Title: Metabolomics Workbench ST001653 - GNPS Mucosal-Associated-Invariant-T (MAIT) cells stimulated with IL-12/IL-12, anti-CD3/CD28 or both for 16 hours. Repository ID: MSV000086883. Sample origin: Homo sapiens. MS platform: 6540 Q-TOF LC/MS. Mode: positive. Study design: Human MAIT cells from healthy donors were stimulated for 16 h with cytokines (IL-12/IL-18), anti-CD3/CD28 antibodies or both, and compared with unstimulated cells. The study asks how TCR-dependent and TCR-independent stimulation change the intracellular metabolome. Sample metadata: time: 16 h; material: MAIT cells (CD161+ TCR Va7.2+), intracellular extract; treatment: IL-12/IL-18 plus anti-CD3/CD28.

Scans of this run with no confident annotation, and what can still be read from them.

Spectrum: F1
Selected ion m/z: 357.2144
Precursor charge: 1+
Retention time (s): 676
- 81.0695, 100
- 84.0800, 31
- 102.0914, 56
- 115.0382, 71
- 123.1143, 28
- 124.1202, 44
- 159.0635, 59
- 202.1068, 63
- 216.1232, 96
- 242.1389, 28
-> Low-mass fragments fit 115.0382 C5H7O3+, 84.0800 C5H10N+, 81.0695 C6H9+. Often a marker: 84.0800 (lysine or pipecolate immonium); isomers are possible. No formula scored well. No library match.

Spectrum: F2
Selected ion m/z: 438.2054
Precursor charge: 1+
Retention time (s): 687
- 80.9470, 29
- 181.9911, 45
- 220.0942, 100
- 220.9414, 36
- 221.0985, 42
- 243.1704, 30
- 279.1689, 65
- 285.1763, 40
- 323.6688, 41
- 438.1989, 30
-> No formula scored well. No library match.

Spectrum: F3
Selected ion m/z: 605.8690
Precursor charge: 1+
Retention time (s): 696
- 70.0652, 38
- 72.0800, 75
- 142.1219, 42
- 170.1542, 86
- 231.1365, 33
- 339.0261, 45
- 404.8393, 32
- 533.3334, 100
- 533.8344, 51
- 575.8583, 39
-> Precursor loses CH2O to 575.8583. Low-mass fragments fit 170.1542 C10H20NO+, 72.0800 C4H10N+, 70.0652 C4H8N+. Often a marker: 70.0652 (proline immonium); isomers are possible. No formula scored well. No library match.

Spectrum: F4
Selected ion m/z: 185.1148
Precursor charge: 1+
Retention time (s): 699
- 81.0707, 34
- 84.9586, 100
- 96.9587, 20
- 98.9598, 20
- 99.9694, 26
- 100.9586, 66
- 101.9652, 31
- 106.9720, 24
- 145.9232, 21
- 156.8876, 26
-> No formula scored well. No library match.

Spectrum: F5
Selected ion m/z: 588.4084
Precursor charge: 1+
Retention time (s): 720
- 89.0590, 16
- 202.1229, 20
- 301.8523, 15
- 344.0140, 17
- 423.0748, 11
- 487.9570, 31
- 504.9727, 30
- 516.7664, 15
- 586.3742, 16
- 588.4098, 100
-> Low-mass fragments fit 89.0590 C4H9O2+. Often a marker: 89.0590 (polyethylene glycol unit); isomers are possible. No formula scored well. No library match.

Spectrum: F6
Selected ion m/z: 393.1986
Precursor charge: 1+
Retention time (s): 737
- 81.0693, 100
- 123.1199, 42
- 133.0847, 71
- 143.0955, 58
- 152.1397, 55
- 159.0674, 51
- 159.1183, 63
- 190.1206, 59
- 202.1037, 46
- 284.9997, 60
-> Precursor loses C8H13NO5 to 190.1206. Low-mass fragments fit 81.0693 C6H9+. No formula scored well. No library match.

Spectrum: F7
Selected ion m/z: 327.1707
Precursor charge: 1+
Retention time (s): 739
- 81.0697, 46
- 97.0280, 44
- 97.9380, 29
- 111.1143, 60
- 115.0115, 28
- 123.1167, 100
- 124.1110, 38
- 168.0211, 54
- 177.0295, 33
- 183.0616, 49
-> Low-mass fragments fit 123.1167 C9H15+, 81.0697 C6H9+. No formula scored well. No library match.

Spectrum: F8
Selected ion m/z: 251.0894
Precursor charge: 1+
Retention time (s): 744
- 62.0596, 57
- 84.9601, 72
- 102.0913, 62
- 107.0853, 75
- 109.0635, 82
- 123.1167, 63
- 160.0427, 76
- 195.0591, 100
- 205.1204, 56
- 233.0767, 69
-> Low-mass fragments fit 123.1167 C9H15+, 107.0853 C8H11+, 62.0596 C2H8NO+. No formula scored well. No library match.

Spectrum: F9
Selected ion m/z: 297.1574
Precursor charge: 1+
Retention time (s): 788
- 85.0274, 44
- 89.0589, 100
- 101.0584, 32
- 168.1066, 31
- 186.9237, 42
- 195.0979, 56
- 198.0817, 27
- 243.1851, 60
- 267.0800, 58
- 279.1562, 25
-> Low-mass fragments fit 89.0589 C4H9O2+. Often a marker: 89.0589 (polyethylene glycol unit); isomers are possible. No formula scored well. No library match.

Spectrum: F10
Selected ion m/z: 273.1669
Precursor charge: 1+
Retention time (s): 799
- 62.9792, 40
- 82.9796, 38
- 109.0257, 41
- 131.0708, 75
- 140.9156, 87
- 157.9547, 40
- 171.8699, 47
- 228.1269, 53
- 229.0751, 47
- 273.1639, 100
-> No formula scored well. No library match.

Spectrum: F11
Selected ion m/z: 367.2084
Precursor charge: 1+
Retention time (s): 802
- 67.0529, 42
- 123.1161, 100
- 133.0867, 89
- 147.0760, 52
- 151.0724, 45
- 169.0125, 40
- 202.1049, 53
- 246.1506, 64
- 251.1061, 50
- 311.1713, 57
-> Low-mass fragments fit 147.0760 C5H11N2O3+, 133.0867 C6H13O3+, 123.1161 C9H15+. Often a marker: 133.0867 (polyethylene glycol unit); isomers are possible. No formula scored well. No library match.

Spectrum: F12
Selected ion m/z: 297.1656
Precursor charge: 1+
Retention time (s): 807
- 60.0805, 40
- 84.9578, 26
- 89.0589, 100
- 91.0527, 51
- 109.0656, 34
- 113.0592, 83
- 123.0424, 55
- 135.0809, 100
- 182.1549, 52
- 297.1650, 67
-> Low-mass fragments fit 135.0809 C9H11O+, 109.0656 C7H9O+, 89.0589 C4H9O2+, 60.0805 C3H10N+. Often a marker: 89.0589 (polyethylene glycol unit); isomers are possible. Ranked ion formulas (unconfirmed): C11H25N2O7+ 0.08. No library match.

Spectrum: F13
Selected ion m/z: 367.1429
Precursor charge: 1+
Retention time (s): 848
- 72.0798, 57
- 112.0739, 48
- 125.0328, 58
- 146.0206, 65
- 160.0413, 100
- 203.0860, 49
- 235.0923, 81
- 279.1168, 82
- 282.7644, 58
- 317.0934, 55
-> No formula scored well. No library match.

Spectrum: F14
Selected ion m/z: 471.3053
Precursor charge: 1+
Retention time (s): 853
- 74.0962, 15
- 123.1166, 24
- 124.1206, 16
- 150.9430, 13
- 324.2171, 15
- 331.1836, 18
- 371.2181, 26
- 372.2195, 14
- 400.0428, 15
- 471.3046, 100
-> Low-mass fragments fit 123.1166 C9H15+, 74.0962 C4H12N+. No formula scored well. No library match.

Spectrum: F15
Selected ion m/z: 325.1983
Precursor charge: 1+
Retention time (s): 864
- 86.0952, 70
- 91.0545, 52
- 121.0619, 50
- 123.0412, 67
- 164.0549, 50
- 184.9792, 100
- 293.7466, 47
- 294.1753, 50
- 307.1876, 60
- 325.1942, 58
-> Precursor loses H2O to 307.1876. Low-mass fragments fit 91.0545 C7H7+. Often a marker: 91.0545 (benzyl or tropylium); isomers are possible. No formula scored well. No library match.

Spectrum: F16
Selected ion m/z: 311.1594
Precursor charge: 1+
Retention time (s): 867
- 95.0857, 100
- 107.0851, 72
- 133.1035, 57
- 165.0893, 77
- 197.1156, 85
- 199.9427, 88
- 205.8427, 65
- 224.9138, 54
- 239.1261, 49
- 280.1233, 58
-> Low-mass fragments fit 107.0851 C8H11+, 95.0857 C7H11+. No formula scored well. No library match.

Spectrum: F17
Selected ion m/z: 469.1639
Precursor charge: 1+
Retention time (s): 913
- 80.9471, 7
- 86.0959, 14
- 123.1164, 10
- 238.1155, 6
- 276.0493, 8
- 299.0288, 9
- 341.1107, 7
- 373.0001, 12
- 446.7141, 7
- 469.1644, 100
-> Low-mass fragments fit 123.1164 C9H15+, 86.0959 C5H12N+. Often a marker: 86.0959 (leucine or isoleucine immonium); isomers are possible. No formula scored well. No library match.

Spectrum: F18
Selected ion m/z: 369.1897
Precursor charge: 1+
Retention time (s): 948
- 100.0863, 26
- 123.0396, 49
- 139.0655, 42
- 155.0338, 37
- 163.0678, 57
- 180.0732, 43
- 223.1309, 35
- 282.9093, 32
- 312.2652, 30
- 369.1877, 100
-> Precursor loses C6H10O4 to 223.1309. Low-mass fragments fit 100.0863 C4H10N3+. No formula scored well. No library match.

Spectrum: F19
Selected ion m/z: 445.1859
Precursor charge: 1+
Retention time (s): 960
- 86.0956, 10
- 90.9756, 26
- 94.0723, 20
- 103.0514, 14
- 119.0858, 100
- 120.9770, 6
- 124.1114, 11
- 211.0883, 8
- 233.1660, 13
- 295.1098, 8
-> Low-mass fragments fit 124.1114 C8H14N+, 119.0858 C9H11+, 86.0956 C5H12N+. No formula scored well. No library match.

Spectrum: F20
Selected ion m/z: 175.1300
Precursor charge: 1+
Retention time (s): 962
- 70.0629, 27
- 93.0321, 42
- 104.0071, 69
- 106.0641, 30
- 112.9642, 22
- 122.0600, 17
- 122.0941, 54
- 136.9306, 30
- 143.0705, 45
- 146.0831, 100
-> No formula scored well. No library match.

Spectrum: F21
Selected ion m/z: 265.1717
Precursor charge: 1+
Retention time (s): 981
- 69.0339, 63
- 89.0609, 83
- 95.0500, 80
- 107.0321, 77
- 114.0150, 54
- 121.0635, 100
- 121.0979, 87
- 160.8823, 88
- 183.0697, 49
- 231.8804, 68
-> No formula scored well. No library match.

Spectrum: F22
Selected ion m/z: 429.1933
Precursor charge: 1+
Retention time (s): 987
- 105.0672, 8
- 119.0854, 16 "C9H11+"
- 124.1106, 5
- 133.0644, 100 "C9H9O+"
- 134.0665, 41
- 184.9904, 8
- 226.9499, 22
- 294.8705, 7
- 305.1690, 6
- 369.7929, 9
-> Ion formula probably C24H29O7+.

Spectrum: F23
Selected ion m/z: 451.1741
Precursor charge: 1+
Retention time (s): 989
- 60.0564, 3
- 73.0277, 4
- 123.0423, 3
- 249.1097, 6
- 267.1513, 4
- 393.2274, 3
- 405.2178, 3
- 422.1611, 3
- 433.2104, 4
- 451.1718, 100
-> Low-mass fragments fit 73.0277 C3H5O2+. No formula scored well. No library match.

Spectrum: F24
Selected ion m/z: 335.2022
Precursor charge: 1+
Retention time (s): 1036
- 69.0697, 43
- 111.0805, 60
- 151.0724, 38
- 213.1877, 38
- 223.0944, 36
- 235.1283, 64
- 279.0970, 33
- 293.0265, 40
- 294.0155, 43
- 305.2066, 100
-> Low-mass fragments fit 111.0805 C7H11O+, 69.0697 C5H9+. No formula scored well. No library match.

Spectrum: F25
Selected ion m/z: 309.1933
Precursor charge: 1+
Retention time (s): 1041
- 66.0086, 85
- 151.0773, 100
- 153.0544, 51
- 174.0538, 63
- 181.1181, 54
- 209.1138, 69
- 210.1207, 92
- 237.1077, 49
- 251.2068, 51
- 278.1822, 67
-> No formula scored well. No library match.

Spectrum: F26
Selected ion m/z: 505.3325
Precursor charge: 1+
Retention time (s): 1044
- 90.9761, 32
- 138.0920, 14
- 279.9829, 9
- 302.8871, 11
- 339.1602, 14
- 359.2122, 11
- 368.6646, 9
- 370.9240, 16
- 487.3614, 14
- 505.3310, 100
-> Low-mass fragments fit 138.0920 C8H12NO+. No formula scored well. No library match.

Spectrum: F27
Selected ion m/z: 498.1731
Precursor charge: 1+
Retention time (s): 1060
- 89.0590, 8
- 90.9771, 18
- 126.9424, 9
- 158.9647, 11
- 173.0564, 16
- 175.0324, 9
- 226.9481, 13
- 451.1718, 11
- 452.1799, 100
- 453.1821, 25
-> Low-mass fragments fit 89.0590 C4H9O2+. No formula scored well. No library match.

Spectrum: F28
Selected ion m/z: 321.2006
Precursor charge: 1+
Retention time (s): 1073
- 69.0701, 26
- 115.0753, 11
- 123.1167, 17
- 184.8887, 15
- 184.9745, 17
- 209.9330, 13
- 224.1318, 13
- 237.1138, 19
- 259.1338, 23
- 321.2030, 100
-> Low-mass fragments fit 123.1167 C9H15+, 69.0701 C5H9+. No formula scored well. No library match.

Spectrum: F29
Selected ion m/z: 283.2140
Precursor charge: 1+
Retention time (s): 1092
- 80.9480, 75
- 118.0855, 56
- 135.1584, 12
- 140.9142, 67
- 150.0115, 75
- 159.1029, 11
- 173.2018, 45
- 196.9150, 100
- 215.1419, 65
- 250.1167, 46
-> Low-mass fragments fit 173.2018 C10H25N2+, 118.0855 C5H12NO2+. No formula scored well. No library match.

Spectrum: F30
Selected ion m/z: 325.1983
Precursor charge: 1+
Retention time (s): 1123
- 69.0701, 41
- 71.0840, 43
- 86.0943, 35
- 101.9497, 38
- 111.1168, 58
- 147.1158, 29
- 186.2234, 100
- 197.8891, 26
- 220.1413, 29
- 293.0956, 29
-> Low-mass fragments fit 111.1168 C8H15+, 69.0701 C5H9+. No formula scored well. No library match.

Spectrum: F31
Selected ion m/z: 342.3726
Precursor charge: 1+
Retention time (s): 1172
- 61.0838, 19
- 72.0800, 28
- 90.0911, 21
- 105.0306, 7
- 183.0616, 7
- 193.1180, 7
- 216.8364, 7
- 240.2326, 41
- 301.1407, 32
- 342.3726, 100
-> Low-mass fragments fit 90.0911 C4H12NO+, 72.0800 C4H10N+. No formula scored well. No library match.

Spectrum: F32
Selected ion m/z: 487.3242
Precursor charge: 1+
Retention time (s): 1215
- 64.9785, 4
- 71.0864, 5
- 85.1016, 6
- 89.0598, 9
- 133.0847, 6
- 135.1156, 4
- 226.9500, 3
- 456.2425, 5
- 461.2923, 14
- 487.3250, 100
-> Low-mass fragments fit 89.0598 C4H9O2+, 85.1016 C6H13+. Often a marker: 89.0598 (polyethylene glycol unit); isomers are possible. No formula scored well. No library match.

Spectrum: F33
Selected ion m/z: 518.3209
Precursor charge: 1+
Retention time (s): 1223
- 86.0962, 14 "C5H12N+"
- 104.1077, 92 "C5H14NO+"
- 105.1098, 13
- 153.0537, 13 "C8H9O3+"
- 343.1469, 9
- 459.2494, 100 "C21H41NaO7P+ (loss of C3H9N)"
- 460.2505, 21
- 483.8009, 12
- 484.3094, 10
- 518.3232, 47 "C24H50NNaO7P+ (precursor)"
-> Tentatively the lipid LPC 16:0 (C24H50NO7P, [M+Na]+). A better scan would help confirm this.

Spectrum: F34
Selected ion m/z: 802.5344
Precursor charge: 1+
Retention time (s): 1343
- 351.2368, 5
- 420.8799, 6
- 600.8378, 7
- 619.4651, 5
- 743.4583, 28 "C41H69NaO8P+ (loss of C3H9N)"
- 744.4658, 9 "C41H70NaO8P+•"
- 745.4606, 11 "C40H69NNaO8P+•"
- 746.4783, 7
- 788.0164, 7
- 802.5342, 100 "C44H78NNaO8P+ (precursor)"
-> Likely formula C44H78NO8P ([M+Na]+, ion C44H78NNaO8P+).
